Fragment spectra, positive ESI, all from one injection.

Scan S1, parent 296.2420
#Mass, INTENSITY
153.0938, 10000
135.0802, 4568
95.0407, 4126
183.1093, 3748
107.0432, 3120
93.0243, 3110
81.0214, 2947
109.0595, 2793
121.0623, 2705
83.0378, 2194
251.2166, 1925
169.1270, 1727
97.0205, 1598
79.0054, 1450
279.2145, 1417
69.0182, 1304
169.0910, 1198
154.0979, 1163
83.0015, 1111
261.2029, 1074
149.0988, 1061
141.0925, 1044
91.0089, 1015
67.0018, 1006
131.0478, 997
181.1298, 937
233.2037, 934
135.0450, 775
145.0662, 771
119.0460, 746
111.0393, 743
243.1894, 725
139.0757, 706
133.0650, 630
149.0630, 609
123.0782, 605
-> Precursor loses NH3 to 279.2145, H2O + NH3 to 261.2029. Elutes at 5.0 min.

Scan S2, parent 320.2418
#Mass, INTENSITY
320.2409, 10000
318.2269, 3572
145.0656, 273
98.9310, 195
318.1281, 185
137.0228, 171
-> Ranked ion formulas (unconfirmed): C20H34NS+ 0.12. Elutes at 5.2 min.

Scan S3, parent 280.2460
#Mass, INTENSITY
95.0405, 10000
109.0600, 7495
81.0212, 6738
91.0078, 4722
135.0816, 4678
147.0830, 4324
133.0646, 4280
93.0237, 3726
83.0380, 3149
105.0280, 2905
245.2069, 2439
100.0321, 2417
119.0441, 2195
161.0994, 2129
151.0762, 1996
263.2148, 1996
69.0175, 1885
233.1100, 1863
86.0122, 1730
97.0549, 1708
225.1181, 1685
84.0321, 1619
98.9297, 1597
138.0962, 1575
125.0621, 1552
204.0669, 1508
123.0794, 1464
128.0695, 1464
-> Precursor loses H2O + NH3 to 245.2069. Elutes at 5.7 min.

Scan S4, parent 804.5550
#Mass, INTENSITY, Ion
804.5513, 10000, C44H80NNaO8P+ (precursor)
621.4846, 7803, 
146.9474, 7783, C3O5P+
745.4791, 5581, C41H71NaO8P+ (loss of C3H9N)
599.5048, 4194, 
746.4868, 3979, C41H72NaO8P+•
622.4907, 3660, 
86.0495, 1534, 
328.3087, 871, 
623.4926, 793, 
600.5117, 721, 
747.4810, 605, 
147.9507, 540, 
605.2139, 533, 
465.2420, 488, C25H38O6P+
465.2805, 468, 
195.0576, 442, 
802.4298, 442, 
-> Tentative composition C44H80NNaO8P+. Elutes at 6.2 min.

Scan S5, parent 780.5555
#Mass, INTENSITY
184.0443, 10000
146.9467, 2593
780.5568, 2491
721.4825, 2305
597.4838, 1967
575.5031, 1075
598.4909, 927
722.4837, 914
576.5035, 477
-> Tentative composition C42H80NNaO8P+. Elutes at 6.3 min.

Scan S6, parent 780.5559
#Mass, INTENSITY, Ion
184.0445, 10000, 
146.9469, 3733, C3O5P+
780.5573, 3511, C42H80NNaO8P+ (precursor)
597.4846, 2974, 
721.4801, 2881, C39H71NaO8P+ (loss of C3H9N)
575.5022, 1383, 
722.4857, 1357, 
598.4899, 1205, 
576.5073, 526, 
185.0483, 525, 
-> Tentative composition C42H80NNaO8P+. Elutes at 6.3 min.

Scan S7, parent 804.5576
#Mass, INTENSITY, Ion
146.9476, 10000, C3O5P+
621.4845, 9595, 
804.5552, 9321, C44H80NNaO8P+ (precursor)
745.4838, 5796, 
622.4900, 4634, 
746.4830, 3533, C41H72NaO8P+•
599.5051, 3044, 
465.2264, 1131, C22H37NNaO6P+•
86.0505, 1101, 
600.5063, 897, 
747.4973, 891, C41H73NaO8P+ (loss of C3H7N)
623.4943, 854, 
184.0452, 848, 
748.4918, 825, C40H72NNaO8P+ (loss of C4H8)
164.9610, 728, 
195.0587, 668, 
519.2534, 518, 
263.2171, 481, 
284.7952, 481, 
147.9489, 427, 
390.8800, 415, 
-> Tentative composition C44H80NNaO8P+. Elutes at 6.3 min.

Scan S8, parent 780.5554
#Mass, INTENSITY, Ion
184.0446, 10000, 
146.9473, 4490, C3O5P+
780.5564, 4050, C42H80NNaO8P+ (precursor)
597.4852, 3555, 
721.4809, 3389, C39H71NaO8P+ (loss of C3H9N)
598.4880, 1801, 
575.5026, 1635, 
722.4866, 1594, 
576.5059, 690, 
86.0489, 651, 
185.0477, 504, 
723.4850, 400, 
-> Tentative composition C42H80NNaO8P+. Elutes at 6.3 min.

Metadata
MS platform: impact HD
Preparation in this study: Extraction with 50% methanol-water; UPLC with Kinetex 1.7 um C18 column (50x2.1 mm); Bruker Maxis Impact Q-TOF, ESI positive mode, MS/MS.
Sample: run type: medium control; extract: 50% methanol in water; time: day 4; material: ground coffee culture extract
Data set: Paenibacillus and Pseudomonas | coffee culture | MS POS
